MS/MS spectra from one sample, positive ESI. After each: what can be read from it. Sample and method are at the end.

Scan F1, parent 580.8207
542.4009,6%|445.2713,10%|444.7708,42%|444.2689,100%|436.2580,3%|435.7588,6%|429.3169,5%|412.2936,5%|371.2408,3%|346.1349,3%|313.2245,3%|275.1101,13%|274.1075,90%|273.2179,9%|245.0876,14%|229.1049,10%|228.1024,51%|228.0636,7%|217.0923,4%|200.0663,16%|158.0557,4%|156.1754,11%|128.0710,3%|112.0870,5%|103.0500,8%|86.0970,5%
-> Fragments with one fitting formula: 112.0870 C5H10N3+, 103.0500 C3H7N2O2+. Retention 490 s.

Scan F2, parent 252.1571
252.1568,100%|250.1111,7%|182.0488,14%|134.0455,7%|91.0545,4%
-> Ion formula C12H23NNaO3+; adduct and structure open. This ion alone may not settle the call. Retention 506 s.

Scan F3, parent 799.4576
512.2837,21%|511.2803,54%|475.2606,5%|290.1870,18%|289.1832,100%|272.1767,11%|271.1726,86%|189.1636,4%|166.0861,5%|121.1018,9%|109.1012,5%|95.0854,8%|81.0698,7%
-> Fragments with one fitting formula: 121.1018 C9H13+, 109.1012 C8H13+, 95.0854 C7H11+, 81.0698 C6H9+. Retention 579 s.

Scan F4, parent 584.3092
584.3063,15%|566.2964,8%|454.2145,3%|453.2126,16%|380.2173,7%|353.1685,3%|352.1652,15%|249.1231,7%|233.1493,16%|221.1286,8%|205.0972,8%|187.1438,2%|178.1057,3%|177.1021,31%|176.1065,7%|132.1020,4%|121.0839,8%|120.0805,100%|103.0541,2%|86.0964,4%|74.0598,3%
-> Fragments with one fitting formula: 120.0805 C8H10N+. Possible markers: 120.0805 (phenylalanine immonium). Retention 473 s.

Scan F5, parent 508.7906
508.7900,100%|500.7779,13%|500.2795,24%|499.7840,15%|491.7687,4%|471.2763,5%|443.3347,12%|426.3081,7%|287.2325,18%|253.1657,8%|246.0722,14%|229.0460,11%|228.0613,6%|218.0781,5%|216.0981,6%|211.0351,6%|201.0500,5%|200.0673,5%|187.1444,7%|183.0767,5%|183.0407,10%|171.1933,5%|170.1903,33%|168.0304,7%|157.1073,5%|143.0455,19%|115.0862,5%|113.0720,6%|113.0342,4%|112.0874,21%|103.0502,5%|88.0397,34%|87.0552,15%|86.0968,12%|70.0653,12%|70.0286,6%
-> Fragments with one fitting formula: 170.1903 C11H24N+, 143.0455 C5H7N2O3+, 115.0862 C5H11N2O+, 113.0342 C4H5N2O2+, 103.0502 C3H7N2O2+, 88.0397 C3H6NO2+, 87.0552 C3H7N2O+, 86.0968 C5H12N+, 70.0653 C4H8N+, 70.0286 C3H4NO+. Possible markers: 86.0968 (leucine or isoleucine immonium), 70.0653 (proline immonium). Retention 543 s.

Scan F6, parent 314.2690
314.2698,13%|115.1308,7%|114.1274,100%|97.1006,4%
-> Likely formula C18H35NO3 ([M+H]+, ion C18H36NO3+). Retention 598 s.
Chance of each structure for C18H35NO3 [M+H]+: CCCCCCCCCC(=O)NC(CCCCCC)C(=O)O (in silico): 0.15 | other: 0.85
Peaks: 114.1274: C7H16N+ | 314.2698: C18H36NO3+ (precursor)

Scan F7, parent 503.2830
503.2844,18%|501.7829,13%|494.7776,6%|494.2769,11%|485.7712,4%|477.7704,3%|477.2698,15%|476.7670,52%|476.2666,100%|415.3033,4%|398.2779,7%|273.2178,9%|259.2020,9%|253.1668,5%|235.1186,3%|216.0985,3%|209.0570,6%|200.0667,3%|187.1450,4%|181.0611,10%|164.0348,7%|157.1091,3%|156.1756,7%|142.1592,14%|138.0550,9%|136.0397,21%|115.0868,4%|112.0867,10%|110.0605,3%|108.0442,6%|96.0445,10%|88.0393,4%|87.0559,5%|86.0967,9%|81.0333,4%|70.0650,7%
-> Fragments with one fitting formula: 142.1592 C9H20N+, 138.0550 C7H8NO2+, 112.0867 C5H10N3+, 108.0442 C6H6NO+, 96.0445 C5H6NO+, 87.0559 C3H7N2O+, 86.0967 C5H12N+, 70.0650 C4H8N+. Retention 466 s.

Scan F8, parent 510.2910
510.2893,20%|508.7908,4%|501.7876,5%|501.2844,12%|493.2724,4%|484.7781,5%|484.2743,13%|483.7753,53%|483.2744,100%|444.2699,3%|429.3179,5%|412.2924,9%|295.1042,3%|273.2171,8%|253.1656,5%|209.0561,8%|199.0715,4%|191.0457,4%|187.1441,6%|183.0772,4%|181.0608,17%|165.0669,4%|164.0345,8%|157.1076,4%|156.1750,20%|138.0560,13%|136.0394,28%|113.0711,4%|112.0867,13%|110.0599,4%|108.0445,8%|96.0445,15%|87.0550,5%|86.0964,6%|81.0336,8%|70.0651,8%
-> Fragments with one fitting formula: 156.1750 C10H22N+, 112.0867 C5H10N3+, 108.0445 C6H6NO+, 96.0445 C5H6NO+, 86.0964 C5H12N+, 81.0336 C5H5O+, 70.0651 C4H8N+. Retention 502 s.

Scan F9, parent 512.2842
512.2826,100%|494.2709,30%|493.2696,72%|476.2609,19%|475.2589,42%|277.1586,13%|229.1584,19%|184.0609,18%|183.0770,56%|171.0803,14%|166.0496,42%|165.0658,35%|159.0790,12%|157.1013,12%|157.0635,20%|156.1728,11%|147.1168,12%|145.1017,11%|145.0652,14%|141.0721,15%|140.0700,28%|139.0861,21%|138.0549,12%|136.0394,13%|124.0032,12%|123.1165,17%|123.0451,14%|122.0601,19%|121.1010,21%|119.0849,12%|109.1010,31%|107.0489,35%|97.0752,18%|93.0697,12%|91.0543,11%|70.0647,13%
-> Likely formula C29H38N2O6 ([M+H]+, ion C29H39N2O6+). The selected precursor is its M+1 isotope peak. Retention 539 s.

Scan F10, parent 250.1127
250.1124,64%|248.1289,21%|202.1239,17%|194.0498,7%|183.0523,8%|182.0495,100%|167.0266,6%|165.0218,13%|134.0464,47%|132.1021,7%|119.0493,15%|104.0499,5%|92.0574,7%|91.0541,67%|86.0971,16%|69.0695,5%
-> Likely formula C11H15N5S ([M+H]+, ion C11H16N5S+). This scan alone may not settle the call. Retention 491 s.
Chance of each structure for C11H15N5S [M+H]+: N-(3-methylbut-2-enyl)-2-methylsulfanyl-7H-purin-6-amine, CSc1nc(NCC=C(C)C)c2[nH]cnc2n1: 0.24 | other: 0.76
Peaks: 69.0695: C5H9+ | 86.0971: C5H12N+ | 91.0541: C7H7+ | 104.0499: C7H6N+ | 134.0464: C5H4N5+ | 182.0495: C6H8N5S+ (C5H8 lost) | 194.0498: C7H8N5S+ (C4H8 lost) | 250.1124: C11H16N5S+ (precursor)

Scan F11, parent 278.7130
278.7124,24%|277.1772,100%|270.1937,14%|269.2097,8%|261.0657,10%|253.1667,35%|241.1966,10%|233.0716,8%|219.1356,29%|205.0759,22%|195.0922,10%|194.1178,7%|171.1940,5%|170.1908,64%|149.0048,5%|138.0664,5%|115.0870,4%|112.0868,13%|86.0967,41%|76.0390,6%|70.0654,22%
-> Fragments with one fitting formula: 76.0390 C2H6NO2+, 70.0654 C4H8N+. Possible markers: 70.0654 (proline immonium). Retention 515 s.

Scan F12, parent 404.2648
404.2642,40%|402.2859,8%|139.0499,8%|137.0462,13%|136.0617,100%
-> Likely formula C21H33N5O3 ([M+H]+, ion C21H34N5O3+). This scan alone may not settle the call. Retention 596 s.
Chance of each structure for C21H33N5O3 [M+H]+: O=C(O)CCCCCCCCCCCCCCC(=O)Nc1ncnc2nc[nH]c12 (in silico): 0.16 | other: 0.84
Peaks: 136.0617: C5H6N5+ | 137.0462: C5H5N4O+ | 139.0499: C6H7N2O2+ | 404.2642: C21H34N5O3+ (precursor)

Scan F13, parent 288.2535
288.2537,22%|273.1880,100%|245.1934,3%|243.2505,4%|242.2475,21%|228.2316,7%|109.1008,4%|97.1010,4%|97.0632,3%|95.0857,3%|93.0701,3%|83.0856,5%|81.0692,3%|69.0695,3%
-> Tentative composition C16H34NO3+. Some main peaks are unassigned, so the spectrum may be mixed. Retention 615 s.

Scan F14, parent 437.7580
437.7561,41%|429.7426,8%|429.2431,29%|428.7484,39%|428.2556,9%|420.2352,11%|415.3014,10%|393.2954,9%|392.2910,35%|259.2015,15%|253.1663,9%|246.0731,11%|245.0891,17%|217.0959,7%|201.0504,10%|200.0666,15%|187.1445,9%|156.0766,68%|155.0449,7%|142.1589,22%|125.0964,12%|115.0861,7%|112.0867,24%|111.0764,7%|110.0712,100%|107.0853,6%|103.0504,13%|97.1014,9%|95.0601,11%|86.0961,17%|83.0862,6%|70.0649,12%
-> Fragments with one fitting formula: 156.0766 C6H10N3O2+, 155.0449 C6H7N2O3+, 142.1589 C9H20N+, 125.0964 C8H13O+, 115.0861 C5H11N2O+, 112.0867 C5H10N3+, 110.0712 C5H8N3+, 107.0853 C8H11+, 103.0504 C3H7N2O2+, 97.1014 C7H13+, 95.0601 C5H7N2+, 86.0961 C5H12N+, 83.0862 C6H11+, 70.0649 C4H8N+. Possible markers: 110.0712 (histidine immonium), 86.0961 (leucine or isoleucine immonium). Retention 481 s.

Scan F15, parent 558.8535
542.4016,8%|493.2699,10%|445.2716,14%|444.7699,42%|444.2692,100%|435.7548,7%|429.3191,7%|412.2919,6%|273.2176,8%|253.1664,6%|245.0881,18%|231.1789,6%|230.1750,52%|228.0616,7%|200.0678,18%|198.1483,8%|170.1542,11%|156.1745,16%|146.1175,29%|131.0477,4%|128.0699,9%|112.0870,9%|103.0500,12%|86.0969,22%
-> Fragments with one fitting formula: 170.1542 C10H20NO+, 156.1745 C10H22N+, 146.1175 C7H16NO2+, 112.0870 C5H10N3+, 103.0500 C3H7N2O2+, 86.0969 C5H12N+. Possible markers: 86.0969 (leucine or isoleucine immonium). Retention 499 s.

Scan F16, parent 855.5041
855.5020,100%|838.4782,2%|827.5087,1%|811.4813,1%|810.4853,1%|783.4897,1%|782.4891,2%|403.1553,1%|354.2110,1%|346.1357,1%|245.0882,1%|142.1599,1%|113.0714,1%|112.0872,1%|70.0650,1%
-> Losses from the precursor: NH3 to 838.4782, CO to 827.5087. Fragments with one fitting formula: 113.0714 C5H9N2O+, 70.0650 C4H8N+. Possible markers: 70.0650 (proline immonium). Retention 507 s.

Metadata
Sample origin: Pseudoalteromonas
MS platform: impact II
Extract: fresh (wet) material
Material: bacterial culture from coral isolate
